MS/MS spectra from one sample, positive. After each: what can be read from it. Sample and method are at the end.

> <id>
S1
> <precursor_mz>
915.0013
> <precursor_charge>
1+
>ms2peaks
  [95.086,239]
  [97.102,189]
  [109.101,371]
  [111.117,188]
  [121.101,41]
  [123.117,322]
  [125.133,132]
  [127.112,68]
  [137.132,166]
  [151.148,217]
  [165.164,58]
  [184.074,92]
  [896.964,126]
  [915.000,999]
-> By mass alone: 165.164 C12H21+, 151.148 C11H19+, 137.132 C10H17+, 127.112 C8H15O+, 125.133 C9H17+, 123.117 C9H15+, 121.101 C9H13+, 111.117 C8H15+, 109.101 C8H13+, 97.102 C7H13+, 95.086 C7H11+. Elutes at 74.1 min.

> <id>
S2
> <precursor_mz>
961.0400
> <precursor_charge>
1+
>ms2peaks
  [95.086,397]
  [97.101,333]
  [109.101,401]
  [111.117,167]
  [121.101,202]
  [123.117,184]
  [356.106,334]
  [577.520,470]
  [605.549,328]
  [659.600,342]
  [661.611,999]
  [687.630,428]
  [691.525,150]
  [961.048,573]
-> By mass alone: 123.117 C9H15+, 121.101 C9H13+, 111.117 C8H15+, 109.101 C8H13+, 97.101 C7H13+, 95.086 C7H11+. Elutes at 74.1 min.

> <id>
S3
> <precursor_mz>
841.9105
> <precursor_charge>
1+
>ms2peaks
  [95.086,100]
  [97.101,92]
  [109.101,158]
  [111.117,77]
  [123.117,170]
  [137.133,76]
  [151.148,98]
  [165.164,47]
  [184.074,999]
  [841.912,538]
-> By mass alone: 151.148 C11H19+, 137.133 C10H17+, 123.117 C9H15+, 111.117 C8H15+, 109.101 C8H13+, 97.101 C7H13+, 95.086 C7H11+. Elutes at 74.0 min.

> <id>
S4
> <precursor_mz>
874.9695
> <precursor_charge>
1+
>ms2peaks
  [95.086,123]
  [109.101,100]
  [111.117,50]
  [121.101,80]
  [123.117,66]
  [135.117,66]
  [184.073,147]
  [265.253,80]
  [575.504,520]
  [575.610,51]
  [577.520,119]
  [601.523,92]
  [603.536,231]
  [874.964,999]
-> By mass alone: 135.117 C10H15+, 123.117 C9H15+, 121.101 C9H13+, 111.117 C8H15+, 109.101 C8H13+, 95.086 C7H11+. Elutes at 73.9 min.

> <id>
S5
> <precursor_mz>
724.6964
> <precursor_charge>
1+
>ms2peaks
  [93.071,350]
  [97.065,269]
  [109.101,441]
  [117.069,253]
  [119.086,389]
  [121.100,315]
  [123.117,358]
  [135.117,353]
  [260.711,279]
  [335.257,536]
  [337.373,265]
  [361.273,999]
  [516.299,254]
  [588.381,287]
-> Tentative composition C49H90NO2+. Elutes at 74.2 min.

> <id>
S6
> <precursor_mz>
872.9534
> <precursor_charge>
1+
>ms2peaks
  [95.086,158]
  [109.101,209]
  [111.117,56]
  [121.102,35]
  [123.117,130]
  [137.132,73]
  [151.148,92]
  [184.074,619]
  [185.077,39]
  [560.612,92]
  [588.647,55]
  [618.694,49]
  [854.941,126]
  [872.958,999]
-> Losses from the precursor: H2O to 854.941. By mass alone: 151.148 C11H19+, 137.132 C10H17+, 123.117 C9H15+, 121.102 C9H13+, 111.117 C8H15+, 109.101 C8H13+, 95.086 C7H11+. Elutes at 73.8 min.

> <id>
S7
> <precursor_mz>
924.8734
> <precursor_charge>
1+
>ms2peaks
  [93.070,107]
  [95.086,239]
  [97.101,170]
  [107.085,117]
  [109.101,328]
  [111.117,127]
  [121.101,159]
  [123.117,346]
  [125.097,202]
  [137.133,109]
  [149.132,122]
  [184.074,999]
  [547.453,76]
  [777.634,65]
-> By mass alone: 149.132 C11H17+, 137.133 C10H17+, 125.097 C8H13O+, 123.117 C9H15+, 121.101 C9H13+, 111.117 C8H15+, 109.101 C8H13+, 107.085 C8H11+, 97.101 C7H13+, 95.086 C7H11+, 93.070 C7H9+. Elutes at 74.1 min.

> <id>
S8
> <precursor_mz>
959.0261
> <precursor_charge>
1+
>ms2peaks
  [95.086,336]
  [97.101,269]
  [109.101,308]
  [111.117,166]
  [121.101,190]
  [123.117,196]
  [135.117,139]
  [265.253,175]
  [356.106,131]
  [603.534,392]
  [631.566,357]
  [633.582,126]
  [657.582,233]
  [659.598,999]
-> By mass alone: 135.117 C10H15+, 123.117 C9H15+, 121.101 C9H13+, 111.117 C8H15+, 109.101 C8H13+, 97.101 C7H13+, 95.086 C7H11+. Elutes at 73.9 min.

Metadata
Species: Homo sapiens
Acquired on: LTQ Orbitrap Velos
This injection: extract: MPLEx chloroform/methanol, lipid phase; treatment: mock infection; method: lipidomics, positive mode, LC-MS/MS, LTQ Orbitrap Velos; time: 36 h; material: primary human airway epithelial cells
Data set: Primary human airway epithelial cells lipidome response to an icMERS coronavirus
